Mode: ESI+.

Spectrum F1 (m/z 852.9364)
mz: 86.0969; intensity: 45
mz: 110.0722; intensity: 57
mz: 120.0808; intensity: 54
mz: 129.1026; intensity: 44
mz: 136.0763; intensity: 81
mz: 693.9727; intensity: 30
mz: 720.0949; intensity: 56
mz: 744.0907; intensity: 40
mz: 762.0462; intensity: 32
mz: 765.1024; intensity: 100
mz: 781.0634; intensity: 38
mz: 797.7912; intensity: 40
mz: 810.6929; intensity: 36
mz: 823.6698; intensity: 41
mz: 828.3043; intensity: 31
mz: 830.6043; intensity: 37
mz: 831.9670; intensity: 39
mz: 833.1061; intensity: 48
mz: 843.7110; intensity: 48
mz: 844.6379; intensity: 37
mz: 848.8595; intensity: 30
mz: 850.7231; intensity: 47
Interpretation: No formula scored well. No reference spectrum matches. The spectrum may be mixed. Retention 8.5 min. Energy setting: 15.

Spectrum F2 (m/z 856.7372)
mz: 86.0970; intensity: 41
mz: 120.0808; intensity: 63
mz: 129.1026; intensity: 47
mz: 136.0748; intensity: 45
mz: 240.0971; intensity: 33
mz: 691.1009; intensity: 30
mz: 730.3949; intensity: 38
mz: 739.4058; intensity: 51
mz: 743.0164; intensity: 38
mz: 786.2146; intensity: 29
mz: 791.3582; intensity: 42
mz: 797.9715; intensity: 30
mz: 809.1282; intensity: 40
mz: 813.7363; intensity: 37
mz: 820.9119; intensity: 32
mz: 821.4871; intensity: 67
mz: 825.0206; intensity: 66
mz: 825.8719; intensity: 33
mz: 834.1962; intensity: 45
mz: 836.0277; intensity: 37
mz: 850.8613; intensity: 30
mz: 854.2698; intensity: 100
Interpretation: Tentative composition C54H98NO6+. Much of the strong signal is not assigned to this ion. The spectrum may be mixed. Retention 8.5 min. Energy setting: 15.

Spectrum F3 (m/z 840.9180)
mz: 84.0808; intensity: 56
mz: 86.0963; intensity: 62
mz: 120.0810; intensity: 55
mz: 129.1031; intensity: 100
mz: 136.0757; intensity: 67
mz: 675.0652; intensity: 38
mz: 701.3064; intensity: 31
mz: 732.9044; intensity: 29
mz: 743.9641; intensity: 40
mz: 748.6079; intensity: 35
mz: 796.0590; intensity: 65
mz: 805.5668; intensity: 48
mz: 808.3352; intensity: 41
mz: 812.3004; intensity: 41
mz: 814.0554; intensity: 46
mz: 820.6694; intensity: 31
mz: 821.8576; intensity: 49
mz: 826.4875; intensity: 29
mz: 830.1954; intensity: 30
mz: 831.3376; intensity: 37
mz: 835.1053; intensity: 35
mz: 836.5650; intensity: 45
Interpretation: No formula scored well. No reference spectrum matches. The spectrum may be mixed. Retention 8.6 min. Energy setting: 15.

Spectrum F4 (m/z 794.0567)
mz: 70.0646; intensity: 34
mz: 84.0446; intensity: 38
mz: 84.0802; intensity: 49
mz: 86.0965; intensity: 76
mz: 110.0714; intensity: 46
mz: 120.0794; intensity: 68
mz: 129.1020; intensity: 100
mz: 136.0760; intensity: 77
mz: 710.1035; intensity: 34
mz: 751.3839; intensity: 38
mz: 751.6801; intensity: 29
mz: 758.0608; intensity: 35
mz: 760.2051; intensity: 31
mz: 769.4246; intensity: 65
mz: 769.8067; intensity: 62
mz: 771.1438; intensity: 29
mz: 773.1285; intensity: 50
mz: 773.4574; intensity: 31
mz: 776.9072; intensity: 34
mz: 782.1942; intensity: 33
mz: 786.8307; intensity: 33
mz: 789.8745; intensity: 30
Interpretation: No formula scored well. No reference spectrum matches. The spectrum may be mixed. Retention 8.6 min. Energy setting: 15.

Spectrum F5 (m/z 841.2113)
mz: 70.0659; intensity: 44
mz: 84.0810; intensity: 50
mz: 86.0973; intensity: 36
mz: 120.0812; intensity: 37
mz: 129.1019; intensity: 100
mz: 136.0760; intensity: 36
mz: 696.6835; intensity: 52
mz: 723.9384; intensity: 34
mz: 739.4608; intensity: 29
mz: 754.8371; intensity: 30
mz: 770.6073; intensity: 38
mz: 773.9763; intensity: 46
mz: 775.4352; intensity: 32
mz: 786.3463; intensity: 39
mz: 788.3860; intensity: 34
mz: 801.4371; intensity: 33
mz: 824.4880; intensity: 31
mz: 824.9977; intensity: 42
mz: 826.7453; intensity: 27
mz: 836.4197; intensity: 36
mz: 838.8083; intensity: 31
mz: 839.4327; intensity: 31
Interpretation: No formula scored well. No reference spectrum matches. The spectrum may be mixed. Retention 8.7 min. Energy setting: 15.

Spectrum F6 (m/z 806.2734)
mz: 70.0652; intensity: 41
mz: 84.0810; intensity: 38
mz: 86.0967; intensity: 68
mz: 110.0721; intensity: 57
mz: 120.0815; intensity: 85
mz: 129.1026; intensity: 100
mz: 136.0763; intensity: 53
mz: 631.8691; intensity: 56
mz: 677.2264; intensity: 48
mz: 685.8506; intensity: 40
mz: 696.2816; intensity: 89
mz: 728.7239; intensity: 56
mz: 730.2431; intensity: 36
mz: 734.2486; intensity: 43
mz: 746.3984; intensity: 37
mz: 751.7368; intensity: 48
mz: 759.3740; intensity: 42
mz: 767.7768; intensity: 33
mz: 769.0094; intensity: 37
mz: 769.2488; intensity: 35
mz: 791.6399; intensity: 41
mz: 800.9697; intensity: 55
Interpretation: Mass differences fit C5H7NO3 to 677.2264. No formula scored well. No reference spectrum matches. The spectrum may be mixed. Retention 8.7 min. Energy setting: 15.

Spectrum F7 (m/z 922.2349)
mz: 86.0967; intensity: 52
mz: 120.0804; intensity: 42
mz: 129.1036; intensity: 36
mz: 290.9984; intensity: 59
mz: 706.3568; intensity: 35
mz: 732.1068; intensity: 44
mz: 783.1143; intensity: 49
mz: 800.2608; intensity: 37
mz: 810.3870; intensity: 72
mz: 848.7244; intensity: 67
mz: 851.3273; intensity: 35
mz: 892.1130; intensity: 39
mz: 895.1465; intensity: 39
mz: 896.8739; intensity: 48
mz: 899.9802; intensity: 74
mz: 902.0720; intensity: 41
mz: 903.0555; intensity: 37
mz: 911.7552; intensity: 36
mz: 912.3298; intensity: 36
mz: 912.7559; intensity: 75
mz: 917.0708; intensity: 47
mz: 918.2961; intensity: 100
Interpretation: No formula scored well. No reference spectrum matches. The spectrum may be mixed. Retention 8.7 min. Energy setting: 15.

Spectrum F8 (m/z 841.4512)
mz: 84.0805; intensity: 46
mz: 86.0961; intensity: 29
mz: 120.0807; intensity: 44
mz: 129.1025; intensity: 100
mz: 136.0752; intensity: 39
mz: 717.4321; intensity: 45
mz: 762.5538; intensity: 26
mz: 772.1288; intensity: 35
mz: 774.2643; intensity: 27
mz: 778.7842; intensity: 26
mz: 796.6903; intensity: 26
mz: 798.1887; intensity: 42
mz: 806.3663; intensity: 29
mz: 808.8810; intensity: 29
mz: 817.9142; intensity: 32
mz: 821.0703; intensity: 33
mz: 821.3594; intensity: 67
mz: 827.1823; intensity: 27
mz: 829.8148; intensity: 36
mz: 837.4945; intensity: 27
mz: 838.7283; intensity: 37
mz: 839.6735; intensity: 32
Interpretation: No formula scored well. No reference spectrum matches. The spectrum may be mixed. Retention 8.8 min. Energy setting: 15.

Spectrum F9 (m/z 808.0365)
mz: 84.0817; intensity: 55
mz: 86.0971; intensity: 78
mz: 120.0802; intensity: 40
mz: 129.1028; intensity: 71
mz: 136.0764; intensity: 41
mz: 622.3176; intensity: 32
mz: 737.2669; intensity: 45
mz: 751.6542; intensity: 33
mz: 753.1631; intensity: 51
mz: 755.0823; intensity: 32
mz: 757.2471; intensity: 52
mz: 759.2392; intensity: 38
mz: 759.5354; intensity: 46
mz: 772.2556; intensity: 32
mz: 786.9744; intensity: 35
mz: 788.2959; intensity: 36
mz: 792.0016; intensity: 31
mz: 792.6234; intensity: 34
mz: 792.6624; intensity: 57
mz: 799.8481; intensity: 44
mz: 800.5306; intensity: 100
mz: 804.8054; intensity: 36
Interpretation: No formula scored well. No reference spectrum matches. The spectrum may be mixed. Retention 8.8 min. Energy setting: 15.

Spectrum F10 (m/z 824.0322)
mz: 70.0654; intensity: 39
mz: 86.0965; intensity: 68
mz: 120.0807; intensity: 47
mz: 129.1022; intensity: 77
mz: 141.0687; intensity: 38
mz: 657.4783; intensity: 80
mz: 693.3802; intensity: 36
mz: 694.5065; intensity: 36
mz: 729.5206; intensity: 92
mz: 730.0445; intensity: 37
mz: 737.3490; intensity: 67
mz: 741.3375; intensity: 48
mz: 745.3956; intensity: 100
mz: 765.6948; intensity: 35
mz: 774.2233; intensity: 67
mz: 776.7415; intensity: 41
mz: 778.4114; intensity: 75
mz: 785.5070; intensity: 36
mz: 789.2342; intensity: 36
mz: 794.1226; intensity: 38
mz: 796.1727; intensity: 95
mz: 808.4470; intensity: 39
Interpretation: No formula scored well. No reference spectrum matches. The spectrum may be mixed. Retention 8.8 min. Energy setting: 15.

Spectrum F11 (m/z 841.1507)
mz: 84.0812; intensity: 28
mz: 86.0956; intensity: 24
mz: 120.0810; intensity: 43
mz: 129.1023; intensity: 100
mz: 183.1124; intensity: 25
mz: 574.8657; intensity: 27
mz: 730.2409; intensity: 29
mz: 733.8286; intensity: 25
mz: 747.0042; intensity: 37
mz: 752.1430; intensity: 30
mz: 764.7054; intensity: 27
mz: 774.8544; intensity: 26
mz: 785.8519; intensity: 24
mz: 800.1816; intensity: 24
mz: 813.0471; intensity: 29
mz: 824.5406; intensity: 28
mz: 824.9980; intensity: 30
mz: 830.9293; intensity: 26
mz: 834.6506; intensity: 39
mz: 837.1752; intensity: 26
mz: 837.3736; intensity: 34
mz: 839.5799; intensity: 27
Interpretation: No formula scored well. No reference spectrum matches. The spectrum may be mixed. Retention 8.9 min. Energy setting: 15.

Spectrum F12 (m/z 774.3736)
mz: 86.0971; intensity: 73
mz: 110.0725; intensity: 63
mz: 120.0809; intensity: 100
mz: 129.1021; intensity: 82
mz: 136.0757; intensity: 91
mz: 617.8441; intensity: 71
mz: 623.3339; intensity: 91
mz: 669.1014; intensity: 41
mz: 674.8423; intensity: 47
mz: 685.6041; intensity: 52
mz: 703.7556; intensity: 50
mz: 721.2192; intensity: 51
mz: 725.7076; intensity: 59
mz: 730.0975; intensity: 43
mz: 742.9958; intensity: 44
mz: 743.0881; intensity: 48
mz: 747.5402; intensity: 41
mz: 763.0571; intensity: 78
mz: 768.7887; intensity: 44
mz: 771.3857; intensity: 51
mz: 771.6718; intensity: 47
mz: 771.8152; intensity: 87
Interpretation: No formula scored well. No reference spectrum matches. The spectrum may be mixed. Retention 8.9 min. Energy setting: 15.

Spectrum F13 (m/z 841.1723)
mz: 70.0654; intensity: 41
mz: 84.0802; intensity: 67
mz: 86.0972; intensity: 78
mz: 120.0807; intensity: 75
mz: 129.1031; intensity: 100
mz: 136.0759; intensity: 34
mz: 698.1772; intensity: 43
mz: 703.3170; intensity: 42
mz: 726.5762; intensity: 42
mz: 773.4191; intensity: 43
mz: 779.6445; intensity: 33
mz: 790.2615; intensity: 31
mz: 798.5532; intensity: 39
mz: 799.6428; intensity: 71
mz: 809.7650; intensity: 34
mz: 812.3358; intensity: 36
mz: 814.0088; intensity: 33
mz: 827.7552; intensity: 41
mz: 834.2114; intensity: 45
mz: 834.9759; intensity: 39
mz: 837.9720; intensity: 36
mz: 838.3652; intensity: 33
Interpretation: No formula scored well. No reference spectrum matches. The spectrum may be mixed. Retention 8.9 min. Energy setting: 15.

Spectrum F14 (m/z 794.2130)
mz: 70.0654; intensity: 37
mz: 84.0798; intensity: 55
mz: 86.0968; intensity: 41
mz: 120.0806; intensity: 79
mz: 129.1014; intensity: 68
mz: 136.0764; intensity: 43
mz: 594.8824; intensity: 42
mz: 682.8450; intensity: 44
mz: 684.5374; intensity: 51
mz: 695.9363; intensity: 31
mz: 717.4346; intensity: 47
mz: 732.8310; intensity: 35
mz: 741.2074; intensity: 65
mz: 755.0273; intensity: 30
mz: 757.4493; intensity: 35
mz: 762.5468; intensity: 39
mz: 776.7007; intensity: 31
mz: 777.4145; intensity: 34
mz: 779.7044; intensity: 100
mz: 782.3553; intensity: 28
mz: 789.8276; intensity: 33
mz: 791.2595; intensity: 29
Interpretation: No formula scored well. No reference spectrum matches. The spectrum may be mixed. Retention 8.9 min. Energy setting: 15.

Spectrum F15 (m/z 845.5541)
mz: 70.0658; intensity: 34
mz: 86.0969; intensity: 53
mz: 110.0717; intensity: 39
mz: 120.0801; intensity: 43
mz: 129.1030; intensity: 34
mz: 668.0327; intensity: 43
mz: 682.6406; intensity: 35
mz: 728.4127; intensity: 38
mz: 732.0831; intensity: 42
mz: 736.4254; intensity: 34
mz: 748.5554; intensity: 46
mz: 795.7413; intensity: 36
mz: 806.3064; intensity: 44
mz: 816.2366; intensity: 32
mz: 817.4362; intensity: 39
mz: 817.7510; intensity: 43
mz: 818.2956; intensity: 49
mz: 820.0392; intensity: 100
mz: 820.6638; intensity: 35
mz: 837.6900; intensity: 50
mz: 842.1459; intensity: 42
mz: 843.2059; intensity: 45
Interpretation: No formula scored well. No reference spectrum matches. The spectrum may be mixed. Retention 8.9 min. Energy setting: 15.

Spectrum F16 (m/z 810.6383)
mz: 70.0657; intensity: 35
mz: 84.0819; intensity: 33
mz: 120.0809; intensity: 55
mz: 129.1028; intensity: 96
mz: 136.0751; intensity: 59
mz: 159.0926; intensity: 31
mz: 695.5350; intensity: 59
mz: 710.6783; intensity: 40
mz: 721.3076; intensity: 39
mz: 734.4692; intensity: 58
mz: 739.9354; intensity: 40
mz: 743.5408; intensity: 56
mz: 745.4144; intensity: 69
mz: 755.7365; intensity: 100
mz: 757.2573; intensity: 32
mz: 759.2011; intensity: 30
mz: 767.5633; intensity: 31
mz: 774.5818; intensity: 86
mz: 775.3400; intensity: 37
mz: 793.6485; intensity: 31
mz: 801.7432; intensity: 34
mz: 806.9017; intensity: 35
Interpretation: No formula scored well. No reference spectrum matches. The spectrum may be mixed. Retention 9.0 min. Energy setting: 15.

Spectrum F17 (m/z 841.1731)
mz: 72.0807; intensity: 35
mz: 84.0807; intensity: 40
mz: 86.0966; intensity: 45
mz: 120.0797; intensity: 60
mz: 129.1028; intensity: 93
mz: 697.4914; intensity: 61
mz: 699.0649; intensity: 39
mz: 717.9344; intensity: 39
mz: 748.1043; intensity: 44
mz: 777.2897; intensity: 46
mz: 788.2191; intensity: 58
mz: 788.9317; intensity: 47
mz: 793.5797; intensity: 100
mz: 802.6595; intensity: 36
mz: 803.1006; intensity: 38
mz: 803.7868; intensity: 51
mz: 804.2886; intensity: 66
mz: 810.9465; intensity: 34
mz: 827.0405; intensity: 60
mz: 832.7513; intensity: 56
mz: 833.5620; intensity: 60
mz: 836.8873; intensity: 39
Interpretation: No formula scored well. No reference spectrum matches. The spectrum may be mixed. Retention 9.0 min. Energy setting: 15.

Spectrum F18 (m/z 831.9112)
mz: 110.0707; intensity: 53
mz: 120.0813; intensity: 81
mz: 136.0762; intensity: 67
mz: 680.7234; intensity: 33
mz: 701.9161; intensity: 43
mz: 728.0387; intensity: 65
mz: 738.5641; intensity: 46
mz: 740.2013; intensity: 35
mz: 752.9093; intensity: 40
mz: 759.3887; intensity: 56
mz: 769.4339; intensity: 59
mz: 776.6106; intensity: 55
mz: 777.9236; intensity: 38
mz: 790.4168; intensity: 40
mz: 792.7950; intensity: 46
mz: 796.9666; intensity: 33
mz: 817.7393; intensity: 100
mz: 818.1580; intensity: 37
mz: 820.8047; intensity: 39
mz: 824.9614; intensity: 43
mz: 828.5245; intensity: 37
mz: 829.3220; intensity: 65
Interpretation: No formula scored well. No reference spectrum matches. The spectrum may be mixed. Retention 9.0 min. Energy setting: 15.

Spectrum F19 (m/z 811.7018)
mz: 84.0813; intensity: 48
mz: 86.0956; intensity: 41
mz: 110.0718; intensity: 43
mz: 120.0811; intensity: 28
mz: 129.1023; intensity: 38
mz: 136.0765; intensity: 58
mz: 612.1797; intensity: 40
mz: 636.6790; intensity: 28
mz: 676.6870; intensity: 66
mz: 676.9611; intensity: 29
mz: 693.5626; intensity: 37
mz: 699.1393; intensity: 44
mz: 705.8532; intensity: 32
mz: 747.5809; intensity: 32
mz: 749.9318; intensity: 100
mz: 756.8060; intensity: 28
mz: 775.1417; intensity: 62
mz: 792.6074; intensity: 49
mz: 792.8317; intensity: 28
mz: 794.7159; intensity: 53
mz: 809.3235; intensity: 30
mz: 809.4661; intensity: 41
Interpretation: No formula scored well. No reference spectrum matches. The spectrum may be mixed. Retention 9.1 min. Energy setting: 15.

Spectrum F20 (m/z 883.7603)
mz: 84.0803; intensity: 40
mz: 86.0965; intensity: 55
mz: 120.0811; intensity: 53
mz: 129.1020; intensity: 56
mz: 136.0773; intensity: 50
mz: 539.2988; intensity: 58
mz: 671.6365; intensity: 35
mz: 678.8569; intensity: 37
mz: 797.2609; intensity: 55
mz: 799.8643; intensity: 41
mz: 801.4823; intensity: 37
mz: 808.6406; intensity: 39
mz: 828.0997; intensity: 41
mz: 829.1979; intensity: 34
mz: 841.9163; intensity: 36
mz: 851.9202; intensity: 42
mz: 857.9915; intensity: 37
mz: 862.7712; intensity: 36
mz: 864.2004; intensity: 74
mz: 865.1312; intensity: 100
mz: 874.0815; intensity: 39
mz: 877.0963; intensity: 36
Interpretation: No formula scored well. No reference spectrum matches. The spectrum may be mixed. Retention 9.1 min. Energy setting: 15.

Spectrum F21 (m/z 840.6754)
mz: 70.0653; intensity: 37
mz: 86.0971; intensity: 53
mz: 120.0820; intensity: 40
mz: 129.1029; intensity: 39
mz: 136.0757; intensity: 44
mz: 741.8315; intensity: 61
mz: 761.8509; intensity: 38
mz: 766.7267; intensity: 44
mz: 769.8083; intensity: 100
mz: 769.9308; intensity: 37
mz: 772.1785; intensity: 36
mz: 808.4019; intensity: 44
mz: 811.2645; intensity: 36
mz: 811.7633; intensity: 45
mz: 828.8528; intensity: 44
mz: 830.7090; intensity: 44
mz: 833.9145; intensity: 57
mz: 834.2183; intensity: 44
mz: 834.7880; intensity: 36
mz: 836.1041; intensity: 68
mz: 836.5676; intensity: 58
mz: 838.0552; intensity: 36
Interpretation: No formula scored well. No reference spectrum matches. The spectrum may be mixed. Retention 9.1 min. Energy setting: 15.

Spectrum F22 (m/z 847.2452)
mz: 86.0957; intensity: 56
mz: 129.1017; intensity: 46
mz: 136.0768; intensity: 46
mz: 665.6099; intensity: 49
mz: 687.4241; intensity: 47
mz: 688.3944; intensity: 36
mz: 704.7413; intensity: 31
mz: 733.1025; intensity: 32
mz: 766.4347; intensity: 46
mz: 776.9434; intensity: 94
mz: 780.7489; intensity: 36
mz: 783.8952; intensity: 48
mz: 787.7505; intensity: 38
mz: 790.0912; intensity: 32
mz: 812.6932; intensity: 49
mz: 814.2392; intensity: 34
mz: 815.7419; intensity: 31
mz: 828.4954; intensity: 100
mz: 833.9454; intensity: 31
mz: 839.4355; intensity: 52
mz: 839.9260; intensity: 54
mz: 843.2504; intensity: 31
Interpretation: No formula scored well. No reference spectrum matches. The spectrum may be mixed. Retention 9.2 min. Energy setting: 15.

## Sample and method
MS platform: Waters SYNAPT G2-S
